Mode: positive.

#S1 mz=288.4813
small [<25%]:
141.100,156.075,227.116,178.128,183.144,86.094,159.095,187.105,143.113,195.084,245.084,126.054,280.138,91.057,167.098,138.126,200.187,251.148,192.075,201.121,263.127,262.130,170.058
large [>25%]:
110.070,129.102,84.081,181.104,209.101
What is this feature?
Fragments with one fitting formula: 84.081 C5H10N+. Commonly read as 84.081 (lysine or pipecolate immonium), though other structures fit. Retention 2.9 min.

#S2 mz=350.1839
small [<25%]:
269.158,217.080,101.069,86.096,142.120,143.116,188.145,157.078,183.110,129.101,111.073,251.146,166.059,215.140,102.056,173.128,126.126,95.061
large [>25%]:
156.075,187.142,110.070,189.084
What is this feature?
Fragments with one fitting formula: 101.069 C4H9N2O+, 86.096 C5H12N+. Retention 3.0 min.

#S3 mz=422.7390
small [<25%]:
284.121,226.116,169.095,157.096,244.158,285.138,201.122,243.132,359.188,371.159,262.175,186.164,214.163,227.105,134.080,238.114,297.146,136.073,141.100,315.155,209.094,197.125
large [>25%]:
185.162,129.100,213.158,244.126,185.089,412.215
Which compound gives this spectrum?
Fragments with one fitting formula: 134.080 C5H12NO3+. Retention 3.0 min.

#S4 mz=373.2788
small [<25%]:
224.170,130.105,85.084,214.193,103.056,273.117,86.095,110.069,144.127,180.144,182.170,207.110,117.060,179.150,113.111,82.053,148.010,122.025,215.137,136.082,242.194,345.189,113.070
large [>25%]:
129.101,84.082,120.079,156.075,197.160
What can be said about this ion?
Ion formula probably C18H37N4O4+. Retention 3.0 min.
Peak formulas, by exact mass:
  86.095 = C5H12N+
  113.070 = C5H9N2O+
  129.101 = C6H13N2O+
  156.075 = C6H10N3O2+
  179.150 = C6H19N4O2+
  215.137 = C10H19N2O3+
Possible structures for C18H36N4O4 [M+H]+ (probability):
  0.10 Lys-Ile-Ile, CCC(C)C(NC(=O)C(NC(=O)C(N)CCCCN)C(C)CC)C(=O)O
  0.08 Leu-Lys-Leu, CC(C)CC(N)C(=O)NC(CCCCN)C(=O)NC(CC(C)C)C(=O)O
  0.07 Ile-Lys-Ile, CCC(C)C(N)C(=O)NC(CCCCN)C(=O)NC(C(=O)O)C(C)CC
  0.06 Lys-Ile-Leu, CCC(C)C(NC(=O)C(N)CCCCN)C(=O)NC(CC(C)C)C(=O)O
  0.06 Ile-Lys-Leu, CCC(C)C(N)C(=O)NC(CCCCN)C(=O)NC(CC(C)C)C(=O)O
  0.63 not listed

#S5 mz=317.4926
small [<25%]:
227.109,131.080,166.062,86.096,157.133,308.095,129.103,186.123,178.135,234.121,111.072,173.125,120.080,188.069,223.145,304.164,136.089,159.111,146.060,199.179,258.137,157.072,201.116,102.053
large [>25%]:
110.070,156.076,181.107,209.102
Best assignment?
Fragments with one fitting formula: 86.096 C5H12N+. Retention 3.0 min.

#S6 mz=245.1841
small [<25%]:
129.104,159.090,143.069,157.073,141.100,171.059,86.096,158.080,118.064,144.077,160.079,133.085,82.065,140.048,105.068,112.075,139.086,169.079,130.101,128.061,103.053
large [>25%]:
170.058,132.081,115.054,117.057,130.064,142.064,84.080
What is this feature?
Fragments with one fitting formula: 86.096 C5H12N+, 84.080 C5H10N+, 82.065 C5H8N+. Commonly read as 84.080 (lysine or pipecolate immonium), though other structures fit. Retention 3.0 min.

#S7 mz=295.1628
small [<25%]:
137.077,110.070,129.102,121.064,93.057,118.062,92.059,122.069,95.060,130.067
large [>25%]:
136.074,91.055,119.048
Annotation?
[M+H]+ of C15H22N2O4; probably H-Tyr-Leu-OH, CC(C)CC(NC(=O)C(N)Cc1ccc(O)cc1)C(=O)O or a near isomer. Class: Carboxylic acids and derivatives. Retention 3.1 min.
Peak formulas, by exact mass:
  91.055 = C7H7+
  95.060 = C5H7N2+
  119.048 = C8H7O+
  121.064 = C8H9O+
  129.102 = C6H13N2O+
  136.074 = C8H10NO+
Possible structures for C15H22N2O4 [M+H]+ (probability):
  0.38 H-Tyr-Leu-OH, CC(C)CC(NC(=O)C(N)Cc1ccc(O)cc1)C(=O)O
  0.09 H-Tyr-Ile-OH, CCC(C)C(NC(=O)C(N)Cc1ccc(O)cc1)C(=O)O
  0.53 not listed

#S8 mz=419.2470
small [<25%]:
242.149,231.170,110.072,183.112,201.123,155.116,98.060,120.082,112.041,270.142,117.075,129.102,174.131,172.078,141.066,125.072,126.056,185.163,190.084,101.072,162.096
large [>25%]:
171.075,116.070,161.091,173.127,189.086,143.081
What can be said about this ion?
[M+H]+ of C18H34N4O7; a weak lead is CC(C)CC(NC(=O)C(NC(=O)C(NC(=O)C(N)CO)C(C)O)C(C)C)C(=O)O or something close to it. Retention 3.1 min.
Peak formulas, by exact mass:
  98.060 = C5H8NO+
  116.070 = C5H10NO2+
  129.102 = C6H13N2O+
  141.066 = C6H9N2O2+
  143.081 = C6H11N2O2+
  155.116 = C8H15N2O+
  161.091 = C6H13N2O3+
  171.075 = C7H11N2O3+
  173.127 = C8H17N2O2+
  183.112 = C9H15N2O2+
  185.163 = C10H21N2O+
  189.086 = C7H13N2O4+
  190.084 = C11H12NO2+
  201.123 = C9H17N2O3+
  231.170 = C11H23N2O3+
  242.149 = C11H20N3O3+
  270.142 = C12H20N3O4+
Possible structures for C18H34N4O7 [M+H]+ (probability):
  0.22 CC(C)CC(NC(=O)C(NC(=O)C(NC(=O)C(N)CO)C(C)O)C(C)C)C(=O)O
  0.04 CCC(C)C(NC(=O)C(NC(=O)C(NC(=O)C(N)CO)C(C)O)C(C)C)C(=O)O (in silico)
  0.74 not listed

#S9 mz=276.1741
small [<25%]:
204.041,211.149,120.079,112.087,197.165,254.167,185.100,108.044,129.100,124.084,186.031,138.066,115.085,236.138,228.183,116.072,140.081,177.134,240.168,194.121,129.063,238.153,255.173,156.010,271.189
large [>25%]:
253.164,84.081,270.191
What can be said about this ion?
Fragments with one fitting formula: 115.085 C5H11N2O+, 84.081 C5H10N+. Commonly read as 84.081 (lysine or pipecolate immonium), though other structures fit. Retention 3.1 min.

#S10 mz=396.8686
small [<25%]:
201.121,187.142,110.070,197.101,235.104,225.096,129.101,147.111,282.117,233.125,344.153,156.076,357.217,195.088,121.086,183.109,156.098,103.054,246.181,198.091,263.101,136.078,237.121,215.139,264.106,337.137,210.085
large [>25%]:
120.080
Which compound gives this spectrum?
Fragments with one fitting formula: 147.111 C6H15N2O2+, 103.054 C8H7+. Retention 3.1 min.

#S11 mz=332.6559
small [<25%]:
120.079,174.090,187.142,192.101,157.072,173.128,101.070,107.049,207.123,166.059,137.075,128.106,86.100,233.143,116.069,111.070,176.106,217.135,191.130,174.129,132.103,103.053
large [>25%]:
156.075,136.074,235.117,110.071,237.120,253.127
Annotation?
Fragments with one fitting formula: 116.069 C5H10NO2+, 101.070 C4H9N2O+. Retention 3.1 min.

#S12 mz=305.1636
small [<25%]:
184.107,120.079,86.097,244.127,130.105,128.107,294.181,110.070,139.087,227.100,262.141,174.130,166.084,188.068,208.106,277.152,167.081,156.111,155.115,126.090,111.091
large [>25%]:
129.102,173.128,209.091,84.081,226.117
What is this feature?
Fragments with one fitting formula: 139.087 C7H11N2O+, 128.107 C7H14NO+, 86.097 C5H12N+, 84.081 C5H10N+. Commonly read as 84.081 (lysine or pipecolate immonium), though other structures fit. Retention 3.2 min.

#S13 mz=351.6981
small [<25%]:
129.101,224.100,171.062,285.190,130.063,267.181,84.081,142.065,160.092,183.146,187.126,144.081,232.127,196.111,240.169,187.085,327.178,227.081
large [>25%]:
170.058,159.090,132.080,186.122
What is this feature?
Fragments with one fitting formula: 142.065 C10H8N+, 132.080 C9H10N+, 84.081 C5H10N+. Retention 3.3 min.

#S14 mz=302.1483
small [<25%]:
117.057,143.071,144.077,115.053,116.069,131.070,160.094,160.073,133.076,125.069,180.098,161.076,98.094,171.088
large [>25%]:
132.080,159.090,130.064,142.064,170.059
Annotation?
[M+H]+ of C16H19N3O3; probably trp-pro, NC(Cc1c[nH]c2ccccc12)C(=O)N1CCCC1C(=O)O or a near isomer. Retention 3.3 min.
Peak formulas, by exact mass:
  115.053 = C9H7+
  116.069 = C5H10NO2+
  125.069 = C6H9N2O+
  130.064 = C9H8N+
  132.080 = C9H10N+
  133.076 = C8H9N2+
  142.064 = C10H8N+
  143.071 = C7H11O3+
  159.090 = C10H11N2+
  170.059 = C11H8NO+
Possible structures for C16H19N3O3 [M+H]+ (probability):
  0.80 trp-pro, NC(Cc1c[nH]c2ccccc12)C(=O)N1CCCC1C(=O)O
  0.20 not listed

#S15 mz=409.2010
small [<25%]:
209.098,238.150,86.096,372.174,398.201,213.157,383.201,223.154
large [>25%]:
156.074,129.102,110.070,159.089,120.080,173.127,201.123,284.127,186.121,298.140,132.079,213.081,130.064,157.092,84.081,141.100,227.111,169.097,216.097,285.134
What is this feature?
Fragments with one fitting formula: 86.096 C5H12N+, 84.081 C5H10N+. Commonly read as 86.096 (leucine or isoleucine immonium), 84.081 (lysine or pipecolate immonium), though other structures fit. Retention 3.3 min.

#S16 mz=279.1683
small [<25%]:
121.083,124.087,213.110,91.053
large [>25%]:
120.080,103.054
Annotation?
[M+H]+ of C15H22N2O3; a weak lead is 2-[[(2S)-2-amino-3-phenylpropanoyl]amino]hexanoic acid, CCCCC(NC(=O)C(N)Cc1ccccc1)C(=O)O or something close to it. Class: Carboxylic acids and derivatives. Retention 3.3 min.
Peak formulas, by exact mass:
  91.053 = C7H7+
  103.054 = C8H7+

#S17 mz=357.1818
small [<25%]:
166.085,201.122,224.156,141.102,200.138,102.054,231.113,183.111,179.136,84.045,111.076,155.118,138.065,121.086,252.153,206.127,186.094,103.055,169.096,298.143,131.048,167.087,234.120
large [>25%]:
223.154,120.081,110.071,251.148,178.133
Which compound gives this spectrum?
Fragments with one fitting formula: 155.118 C8H15N2O+, 141.102 C7H13N2O+, 103.055 C8H7+, 102.054 C4H8NO2+, 84.045 C4H6NO+. Retention 3.4 min.

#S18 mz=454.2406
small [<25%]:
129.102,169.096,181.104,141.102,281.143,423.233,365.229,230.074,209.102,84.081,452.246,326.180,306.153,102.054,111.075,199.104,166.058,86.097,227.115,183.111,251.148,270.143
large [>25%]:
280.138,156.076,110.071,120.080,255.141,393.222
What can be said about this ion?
Fragments with one fitting formula: 102.054 C4H8NO2+, 86.097 C5H12N+, 84.081 C5H10N+. Retention 3.4 min.

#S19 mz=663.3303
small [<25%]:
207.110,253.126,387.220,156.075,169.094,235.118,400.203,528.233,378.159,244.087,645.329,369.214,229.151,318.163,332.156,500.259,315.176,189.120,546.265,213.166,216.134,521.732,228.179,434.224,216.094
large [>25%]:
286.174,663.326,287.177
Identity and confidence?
Likely formula C31H46N6O10 ([M+H]+, ion C31H47N6O10+). This scan alone may not settle the call. Retention 3.4 min.
Peak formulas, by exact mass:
  156.075 = C6H10N3O2+
  216.134 = C9H18N3O3+
  286.174 = C13H24N3O4+
  318.163 = C13H24N3O6+
  378.159 = C13H24N5O8+
  528.233 = C27H34N3O8+
  663.326 = C31H47N6O10+ (precursor)
Possible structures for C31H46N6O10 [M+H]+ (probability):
  0.13 CC(NC(=O)C1CCCN1C(=O)C(NC(=O)C(Cc1ccccc1)NC(=O)C(N)CCC(=O)O)C(C)O)C(=O)NC(C(=O)O)C(C)C (in silico)
  0.87 not listed

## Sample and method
Organisms in the study include: Homo sapiens, Bacteria
Mass spectrometer: Orbitrap Fusion
Preparation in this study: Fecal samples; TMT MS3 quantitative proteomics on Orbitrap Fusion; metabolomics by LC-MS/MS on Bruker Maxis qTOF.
Data set: UC Severity Multiomics MSV000082094
Tags: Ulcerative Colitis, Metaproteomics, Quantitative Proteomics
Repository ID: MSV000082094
